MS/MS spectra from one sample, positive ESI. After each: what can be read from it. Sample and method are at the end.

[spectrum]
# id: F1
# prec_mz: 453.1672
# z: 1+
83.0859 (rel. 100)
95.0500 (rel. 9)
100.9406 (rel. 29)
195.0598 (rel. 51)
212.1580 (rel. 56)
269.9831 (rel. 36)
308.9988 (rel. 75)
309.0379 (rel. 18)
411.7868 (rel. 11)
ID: Ion formula probably C24H30KO6+. This scan alone may not settle the call. Much of the strong signal is not assigned to this ion. Elutes at 71 s.

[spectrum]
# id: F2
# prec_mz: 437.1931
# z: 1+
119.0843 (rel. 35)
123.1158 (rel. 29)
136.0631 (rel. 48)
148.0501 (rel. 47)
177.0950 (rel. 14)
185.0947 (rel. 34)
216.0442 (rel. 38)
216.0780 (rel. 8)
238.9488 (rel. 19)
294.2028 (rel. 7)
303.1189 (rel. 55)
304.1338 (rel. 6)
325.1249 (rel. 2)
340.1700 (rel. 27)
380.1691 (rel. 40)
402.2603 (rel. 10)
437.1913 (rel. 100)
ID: Ion formula probably C24H30NaO6+. This scan alone may not settle the call. Elutes at 83 s.

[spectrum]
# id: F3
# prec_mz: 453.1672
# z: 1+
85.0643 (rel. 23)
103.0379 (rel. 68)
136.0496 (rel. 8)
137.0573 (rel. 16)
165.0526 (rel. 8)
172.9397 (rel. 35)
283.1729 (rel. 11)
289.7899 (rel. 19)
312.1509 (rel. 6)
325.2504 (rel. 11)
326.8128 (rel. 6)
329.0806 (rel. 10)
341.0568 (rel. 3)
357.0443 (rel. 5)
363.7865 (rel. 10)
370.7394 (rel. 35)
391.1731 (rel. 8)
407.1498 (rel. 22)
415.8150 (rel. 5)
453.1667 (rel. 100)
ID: Ion formula probably C24H30KO6+. This scan alone may not settle the call. Elutes at 85 s.

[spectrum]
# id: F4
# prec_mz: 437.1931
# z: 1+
69.0329 (rel. 6) <C4H5O+>
69.0713 (rel. 3)
77.0381 (rel. 13) <C6H5+>
79.0537 (rel. 6) <C6H7+>
87.0244 (rel. 7)
91.0547 (rel. 32) <C7H7+>
98.0275 (rel. 9)
104.0618 (rel. 7)
107.0849 (rel. 25) <C8H11+>
108.0880 (rel. 9)
119.0854 (rel. 100) <C9H11+>
129.0688 (rel. 8) <C10H9+>
132.0986 (rel. 4)
133.0999 (rel. 23)
141.0684 (rel. 2)
144.0933 (rel. 5)
227.1999 (rel. 11)
250.8310 (rel. 2)
ID: Ion formula probably C24H30NaO6+. This scan alone may not settle the call. (p = 0.81). Elutes at 73 s.
Structure candidates for C24H30O6 [M+Na]+, most likely first: Eplerenone, COC(=O)C1CC2=CC(=O)CCC2(C)C23OC2CC2(C)C(CCC24CCC(=O)O4)C13 30% | something else 70%

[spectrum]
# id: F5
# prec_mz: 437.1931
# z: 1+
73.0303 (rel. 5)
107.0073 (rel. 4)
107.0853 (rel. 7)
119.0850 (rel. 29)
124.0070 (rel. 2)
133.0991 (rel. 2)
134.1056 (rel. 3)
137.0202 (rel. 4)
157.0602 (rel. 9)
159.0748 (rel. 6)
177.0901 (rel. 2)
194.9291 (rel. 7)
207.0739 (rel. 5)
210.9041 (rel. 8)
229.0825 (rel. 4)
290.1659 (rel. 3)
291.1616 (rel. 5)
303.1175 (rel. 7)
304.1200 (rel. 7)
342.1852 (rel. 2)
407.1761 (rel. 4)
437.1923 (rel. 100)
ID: Ion formula probably C24H30NaO6+. This scan alone may not settle the call. Elutes at 77 s.

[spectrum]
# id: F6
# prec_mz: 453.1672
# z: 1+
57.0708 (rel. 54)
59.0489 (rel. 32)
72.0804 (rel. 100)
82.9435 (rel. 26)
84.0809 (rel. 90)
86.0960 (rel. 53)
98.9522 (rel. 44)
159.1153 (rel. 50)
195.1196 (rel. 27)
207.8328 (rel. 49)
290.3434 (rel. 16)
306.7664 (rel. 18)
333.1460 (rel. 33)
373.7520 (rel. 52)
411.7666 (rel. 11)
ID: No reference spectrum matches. No formula scored well. Fragments with one fitting formula: 86.0960 C5H12N+, 84.0809 C5H10N+, 72.0804 C4H10N+, 59.0489 C3H7O+, 57.0708 C4H9+. Elutes at 82 s.

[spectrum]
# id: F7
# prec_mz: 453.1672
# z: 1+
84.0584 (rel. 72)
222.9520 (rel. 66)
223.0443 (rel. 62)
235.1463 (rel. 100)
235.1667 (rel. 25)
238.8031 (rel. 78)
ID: Ion formula probably C24H30KO6+. This scan alone may not settle the call. Much of the strong signal is not assigned to this ion. Elutes at 85 s.

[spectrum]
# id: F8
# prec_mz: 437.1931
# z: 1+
55.0551 (rel. 4) <C4H7+>
70.0374 (rel. 3)
79.0138 (rel. 4)
86.0287 (rel. 3)
95.0088 (rel. 1)
103.0540 (rel. 1) <C8H7+>
107.0857 (rel. 5) <C8H11+>
119.0856 (rel. 16) <C9H11+>
163.1461 (rel. 1)
189.0447 (rel. 2)
208.9145 (rel. 2)
259.0948 (rel. 4)
263.8355 (rel. 1)
303.1182 (rel. 11)
304.1232 (rel. 5)
319.1334 (rel. 4) <C21H19O3+>
329.9739 (rel. 2)
337.1428 (rel. 5) <C21H21O4+>
360.2098 (rel. 1)
360.7555 (rel. 3)
407.1826 (rel. 3) <C23H28NaO5+ (loss of CH2O)>
437.1942 (rel. 100) <precursor>
ID: Ion formula probably C24H30NaO6+. This scan alone may not settle the call. (p = 0.81). Elutes at 74 s.

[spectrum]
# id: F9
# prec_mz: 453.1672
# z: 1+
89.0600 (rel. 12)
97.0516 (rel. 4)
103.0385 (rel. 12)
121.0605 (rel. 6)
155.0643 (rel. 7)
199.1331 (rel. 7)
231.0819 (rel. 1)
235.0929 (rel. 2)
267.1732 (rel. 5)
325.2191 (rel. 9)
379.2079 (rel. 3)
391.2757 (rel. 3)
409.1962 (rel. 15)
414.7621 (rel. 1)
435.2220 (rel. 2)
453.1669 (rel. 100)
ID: Ion formula probably C24H30KO6+. This scan alone may not settle the call. Elutes at 82 s.

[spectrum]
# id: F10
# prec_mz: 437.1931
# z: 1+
56.9637 (rel. 51)
57.0711 (rel. 19)
69.0698 (rel. 10) <C5H9+>
121.0627 (rel. 21) <C6H10NaO+>
129.9069 (rel. 23)
166.0280 (rel. 26)
182.9014 (rel. 23)
223.0760 (rel. 36) <C15H11O2+>
231.0951 (rel. 10)
239.1062 (rel. 28) <C16H15O2+>
245.0856 (rel. 7)
271.1157 (rel. 37) <C11H20NaO6+>
279.0858 (rel. 10) <C14H15O6+>
331.8069 (rel. 2)
346.1789 (rel. 5) <C20H26O5+•>
353.1364 (rel. 44)
437.1942 (rel. 100) <precursor>
ID: Ion formula probably C24H30NaO6+. This scan alone may not settle the call. (p = 0.80). Elutes at 85 s.

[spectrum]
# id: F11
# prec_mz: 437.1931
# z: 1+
77.0365 (rel. 3)
79.0560 (rel. 11)
91.0540 (rel. 66) <C7H7+>
93.0700 (rel. 40) <C7H9+>
104.0618 (rel. 9)
119.0847 (rel. 100) <C9H11+>
126.9457 (rel. 8)
128.8728 (rel. 16)
133.0632 (rel. 12) <C7H10NaO+>
133.1027 (rel. 14)
135.0786 (rel. 5) <C7H12NaO+>
163.0023 (rel. 7)
246.9605 (rel. 20)
263.8711 (rel. 9)
339.1794 (rel. 27)
ID: Ion formula probably C24H30NaO6+. This scan alone may not settle the call. (p = 0.81). Elutes at 74 s.
Structure candidates for C24H30O6 [M+Na]+, most likely first: Eplerenone, COC(=O)C1CC2=CC(=O)CCC2(C)C23OC2CC2(C)C(CCC24CCC(=O)O4)C13 30% | something else 70%

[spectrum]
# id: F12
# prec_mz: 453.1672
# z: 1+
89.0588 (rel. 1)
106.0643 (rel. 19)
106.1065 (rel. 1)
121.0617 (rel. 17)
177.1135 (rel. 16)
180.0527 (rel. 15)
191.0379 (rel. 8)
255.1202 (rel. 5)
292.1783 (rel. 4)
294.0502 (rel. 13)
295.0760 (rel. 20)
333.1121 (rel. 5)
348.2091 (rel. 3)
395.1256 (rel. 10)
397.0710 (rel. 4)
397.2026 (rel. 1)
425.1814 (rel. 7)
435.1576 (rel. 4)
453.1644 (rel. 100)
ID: Ion formula probably C24H30KO6+. This scan alone may not settle the call. Elutes at 84 s.

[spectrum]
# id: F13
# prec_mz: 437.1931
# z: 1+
95.0837 (rel. 23)
107.0860 (rel. 36) <C8H11+>
116.0102 (rel. 33)
119.0848 (rel. 100) <C9H11+>
141.0686 (rel. 34)
162.8445 (rel. 30)
189.0407 (rel. 10)
211.1164 (rel. 28) <C8H19O6+>
ID: Ion formula probably C24H30NaO6+. This scan alone may not settle the call. (p = 0.80). Elutes at 80 s.
Structure candidates for C24H30O6 [M+Na]+, most likely first: Dimethyldibenzylidene sorbitol, Cc1ccc(C2OC3COC(c4ccc(C)c(C)c4)OC3C(C(O)CO)O2)cc1C 20% | CCc1ccc(C2OC3COC(c4ccc(CC)cc4)OC3C(C(O)CO)O2)cc1 9% | something else 71%

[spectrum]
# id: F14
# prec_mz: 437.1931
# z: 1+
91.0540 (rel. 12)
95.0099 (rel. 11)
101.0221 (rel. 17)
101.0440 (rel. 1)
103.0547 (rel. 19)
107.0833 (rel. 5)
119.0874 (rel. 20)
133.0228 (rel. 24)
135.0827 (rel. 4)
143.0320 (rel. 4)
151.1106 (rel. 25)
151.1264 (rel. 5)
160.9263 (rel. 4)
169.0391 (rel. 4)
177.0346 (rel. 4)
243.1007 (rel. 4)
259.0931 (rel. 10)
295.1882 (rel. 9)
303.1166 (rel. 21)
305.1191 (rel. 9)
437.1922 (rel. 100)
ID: Ion formula probably C24H30NaO6+. This scan alone may not settle the call. Elutes at 78 s.

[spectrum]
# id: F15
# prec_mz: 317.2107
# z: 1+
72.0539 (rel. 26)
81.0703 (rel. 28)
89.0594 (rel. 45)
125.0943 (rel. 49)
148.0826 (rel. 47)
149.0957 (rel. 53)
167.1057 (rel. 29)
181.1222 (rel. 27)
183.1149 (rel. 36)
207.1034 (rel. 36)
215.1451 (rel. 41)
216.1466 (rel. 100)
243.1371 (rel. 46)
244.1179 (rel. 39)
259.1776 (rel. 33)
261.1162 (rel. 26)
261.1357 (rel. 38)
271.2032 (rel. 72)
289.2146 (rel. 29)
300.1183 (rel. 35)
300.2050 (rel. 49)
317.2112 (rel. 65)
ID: C20H29O3+; most likely C20H28O3 as [M+H]+. No structure assigned. Elutes at 83 s.

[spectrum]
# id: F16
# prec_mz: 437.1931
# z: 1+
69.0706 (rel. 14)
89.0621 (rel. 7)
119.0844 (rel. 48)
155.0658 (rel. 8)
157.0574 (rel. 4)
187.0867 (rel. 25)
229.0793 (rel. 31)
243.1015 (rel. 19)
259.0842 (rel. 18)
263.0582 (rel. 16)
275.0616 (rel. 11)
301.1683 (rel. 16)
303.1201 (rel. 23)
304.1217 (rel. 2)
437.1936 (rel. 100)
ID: Ion formula probably C24H30NaO6+. This scan alone may not settle the call. Elutes at 79 s.

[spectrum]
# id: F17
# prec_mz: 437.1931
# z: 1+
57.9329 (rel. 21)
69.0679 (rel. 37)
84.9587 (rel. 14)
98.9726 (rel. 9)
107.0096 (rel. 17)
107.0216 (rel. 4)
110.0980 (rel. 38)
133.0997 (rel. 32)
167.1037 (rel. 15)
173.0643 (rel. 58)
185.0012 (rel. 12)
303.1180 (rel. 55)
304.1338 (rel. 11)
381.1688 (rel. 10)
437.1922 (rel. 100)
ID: Ion formula probably C24H30NaO6+. This scan alone may not settle the call. Elutes at 84 s.

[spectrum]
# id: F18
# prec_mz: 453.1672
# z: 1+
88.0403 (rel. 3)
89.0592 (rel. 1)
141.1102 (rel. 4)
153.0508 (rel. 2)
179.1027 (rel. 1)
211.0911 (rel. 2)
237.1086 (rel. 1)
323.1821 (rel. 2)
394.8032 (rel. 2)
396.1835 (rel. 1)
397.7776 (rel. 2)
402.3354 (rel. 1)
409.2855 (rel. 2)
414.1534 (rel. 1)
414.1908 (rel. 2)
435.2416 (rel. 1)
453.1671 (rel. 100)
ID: Ion formula probably C24H30KO6+. This scan alone may not settle the call. Elutes at 71 s.

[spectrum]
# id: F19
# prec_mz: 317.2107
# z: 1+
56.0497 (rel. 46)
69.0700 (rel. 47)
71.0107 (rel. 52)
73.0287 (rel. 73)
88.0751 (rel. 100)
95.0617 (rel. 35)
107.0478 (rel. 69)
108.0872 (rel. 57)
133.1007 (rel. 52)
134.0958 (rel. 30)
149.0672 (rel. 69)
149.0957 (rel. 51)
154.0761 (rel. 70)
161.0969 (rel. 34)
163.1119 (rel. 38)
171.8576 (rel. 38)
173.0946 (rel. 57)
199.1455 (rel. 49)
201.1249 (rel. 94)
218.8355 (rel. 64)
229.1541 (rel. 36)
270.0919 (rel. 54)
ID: Ion formula probably C20H29O3+. Much of the strong signal is not assigned to this ion. Elutes at 83 s.

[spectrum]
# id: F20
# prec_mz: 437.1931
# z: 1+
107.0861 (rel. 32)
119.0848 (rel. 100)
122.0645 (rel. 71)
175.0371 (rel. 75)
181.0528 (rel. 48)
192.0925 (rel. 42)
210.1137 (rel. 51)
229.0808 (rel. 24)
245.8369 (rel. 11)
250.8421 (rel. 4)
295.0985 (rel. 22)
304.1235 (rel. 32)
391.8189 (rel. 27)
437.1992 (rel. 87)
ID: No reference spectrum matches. No formula scored well. Fragments with one fitting formula: 119.0848 C9H11+, 107.0861 C8H11+. Elutes at 80 s.

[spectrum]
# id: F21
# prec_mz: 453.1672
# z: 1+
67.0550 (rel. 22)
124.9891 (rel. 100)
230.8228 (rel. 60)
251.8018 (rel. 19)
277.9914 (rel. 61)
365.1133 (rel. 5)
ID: Ion formula probably C24H30KO6+. This scan alone may not settle the call. Much of the strong signal is not assigned to this ion. Elutes at 71 s.

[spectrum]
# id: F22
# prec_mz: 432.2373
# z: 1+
53.0383 (rel. 22) <C4H5+>
57.0336 (rel. 29) <C3H5O+>
69.0341 (rel. 42) <C4H5O+>
71.0490 (rel. 27) <C4H7O+>
73.0215 (rel. 20)
84.0550 (rel. 4)
85.0262 (rel. 17)
91.0542 (rel. 58) <C7H7+>
103.0544 (rel. 17) <C8H7+>
107.0855 (rel. 100) <C8H11+>
108.0912 (rel. 7)
109.0660 (rel. 11)
109.0991 (rel. 19)
117.0678 (rel. 6)
119.0845 (rel. 66) <C9H11+>
120.0867 (rel. 35)
135.0805 (rel. 16) <C9H11O+>
147.9833 (rel. 15)
214.1059 (rel. 9)
231.1138 (rel. 13)
306.7675 (rel. 6)
319.1196 (rel. 8)
ID: Ion formula probably C24H34NO6+. (p = 0.69). Elutes at 79 s.

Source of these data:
Organism: Tunicata
MS platform: 6545 Q-TOF LC/MS
Preparation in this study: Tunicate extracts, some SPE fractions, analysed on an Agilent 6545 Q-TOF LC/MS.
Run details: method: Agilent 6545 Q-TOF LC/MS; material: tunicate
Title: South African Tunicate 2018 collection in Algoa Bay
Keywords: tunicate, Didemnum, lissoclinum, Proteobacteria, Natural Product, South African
